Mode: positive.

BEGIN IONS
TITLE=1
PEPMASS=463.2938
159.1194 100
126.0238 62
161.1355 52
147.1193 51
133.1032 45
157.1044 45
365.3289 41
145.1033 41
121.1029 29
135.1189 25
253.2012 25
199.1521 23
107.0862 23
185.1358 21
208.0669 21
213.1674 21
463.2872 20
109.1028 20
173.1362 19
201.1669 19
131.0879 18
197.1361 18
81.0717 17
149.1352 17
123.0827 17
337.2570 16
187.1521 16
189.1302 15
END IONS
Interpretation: Small ions: 121.1029 C9H13+, 109.1028 C8H13+, 107.0862 C8H11+. Formula: undetermined. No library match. RT 4.9 min.

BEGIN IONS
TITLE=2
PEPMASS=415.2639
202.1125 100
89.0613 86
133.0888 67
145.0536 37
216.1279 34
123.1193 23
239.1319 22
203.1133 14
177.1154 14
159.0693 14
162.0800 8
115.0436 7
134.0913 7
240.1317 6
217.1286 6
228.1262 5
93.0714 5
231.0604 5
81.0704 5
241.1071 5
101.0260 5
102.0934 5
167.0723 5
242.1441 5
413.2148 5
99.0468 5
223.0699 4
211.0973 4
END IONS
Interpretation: Small ions: 93.0714 C7H9+, 89.0613 C4H9O2+, 81.0704 C6H9+. Commonly read as 89.0613 (polyethylene glycol unit), though other structures fit. Formula: undetermined. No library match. RT 3.0 min.

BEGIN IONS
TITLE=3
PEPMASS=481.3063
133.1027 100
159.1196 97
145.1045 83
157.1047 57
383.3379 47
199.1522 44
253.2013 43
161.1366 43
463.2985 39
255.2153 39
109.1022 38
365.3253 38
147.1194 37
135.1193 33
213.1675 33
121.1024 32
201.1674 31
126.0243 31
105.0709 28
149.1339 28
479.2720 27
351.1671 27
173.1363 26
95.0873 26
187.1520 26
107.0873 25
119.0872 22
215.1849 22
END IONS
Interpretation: Mass differences fit H2O to 463.2985. Small ions: 149.1339 C11H17+, 121.1024 C9H13+, 109.1022 C8H13+, 107.0873 C8H11+, 105.0709 C8H9+, 95.0873 C7H11+. Formula: undetermined. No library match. RT 4.9 min.

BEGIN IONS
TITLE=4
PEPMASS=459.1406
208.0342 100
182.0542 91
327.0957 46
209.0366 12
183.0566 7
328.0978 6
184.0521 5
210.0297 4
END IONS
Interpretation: Mass differences fit C5H8O4 to 327.0957. Formula candidates: C22H23N2O9+ (98% of fragment height). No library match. RT 2.8 min.

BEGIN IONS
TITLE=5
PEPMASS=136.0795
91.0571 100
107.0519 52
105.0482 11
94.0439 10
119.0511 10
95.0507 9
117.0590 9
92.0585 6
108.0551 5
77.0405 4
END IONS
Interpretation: Mass differences fit CH3NO to 91.0571. Formula candidates: C5H14NOS+ (43% of fragment height). The first would be C5H13NOS as [M+H]+. Assuming C5H14NOS+: main product ions: 107.0519 C4H11OS+, 91.0571 C4H11S+. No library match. RT 3.3 min.

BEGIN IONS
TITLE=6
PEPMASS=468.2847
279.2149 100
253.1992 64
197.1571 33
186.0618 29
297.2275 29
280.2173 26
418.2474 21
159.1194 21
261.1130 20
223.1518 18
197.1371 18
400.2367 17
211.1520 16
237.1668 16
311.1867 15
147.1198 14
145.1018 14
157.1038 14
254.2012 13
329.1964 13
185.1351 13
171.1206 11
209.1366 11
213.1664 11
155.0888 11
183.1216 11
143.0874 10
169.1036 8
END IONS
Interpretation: Small ions: 145.1018 C11H13+. Formula: undetermined. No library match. RT 5.1 min.

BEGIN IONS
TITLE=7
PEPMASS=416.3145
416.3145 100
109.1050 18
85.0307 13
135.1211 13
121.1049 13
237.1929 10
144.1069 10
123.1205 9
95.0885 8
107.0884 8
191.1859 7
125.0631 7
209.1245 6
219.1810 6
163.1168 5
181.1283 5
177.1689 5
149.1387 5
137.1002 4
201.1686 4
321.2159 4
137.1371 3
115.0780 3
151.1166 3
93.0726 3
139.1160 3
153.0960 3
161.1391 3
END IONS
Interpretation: Small ions: 161.1391 C6H17N4O+, 149.1387 C5H17N4O+. Formula: undetermined. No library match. RT 4.1 min.

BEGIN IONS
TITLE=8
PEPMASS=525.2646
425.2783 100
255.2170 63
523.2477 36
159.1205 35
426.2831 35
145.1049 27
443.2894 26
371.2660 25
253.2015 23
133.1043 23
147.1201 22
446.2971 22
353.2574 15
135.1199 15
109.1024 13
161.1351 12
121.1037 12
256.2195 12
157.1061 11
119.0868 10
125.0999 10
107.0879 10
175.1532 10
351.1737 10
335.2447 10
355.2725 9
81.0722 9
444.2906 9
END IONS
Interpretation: Small ions: 109.1024 C8H13+. Formula candidates: C26H41N2O7S+ (88% of fragment height). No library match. RT 4.5 min.

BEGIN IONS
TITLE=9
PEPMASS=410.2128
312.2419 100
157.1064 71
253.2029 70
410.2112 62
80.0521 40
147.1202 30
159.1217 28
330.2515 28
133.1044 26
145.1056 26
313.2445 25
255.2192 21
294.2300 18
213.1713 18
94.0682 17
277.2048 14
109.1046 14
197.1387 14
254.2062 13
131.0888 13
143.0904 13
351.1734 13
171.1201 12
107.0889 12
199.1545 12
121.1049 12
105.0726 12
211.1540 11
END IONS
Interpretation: Formula candidates: C20H32N3O4S+ (78% of fragment height). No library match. RT 3.5 min.

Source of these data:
Sample origin: Homo sapiens
Acquired on: maXis
Preparation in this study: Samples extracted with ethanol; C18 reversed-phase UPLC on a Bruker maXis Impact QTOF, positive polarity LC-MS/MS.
Clinical group: healthy late preterm infant
Method: C18 RP-UPLC maXis Impact positive mode
Material: feces
Tags: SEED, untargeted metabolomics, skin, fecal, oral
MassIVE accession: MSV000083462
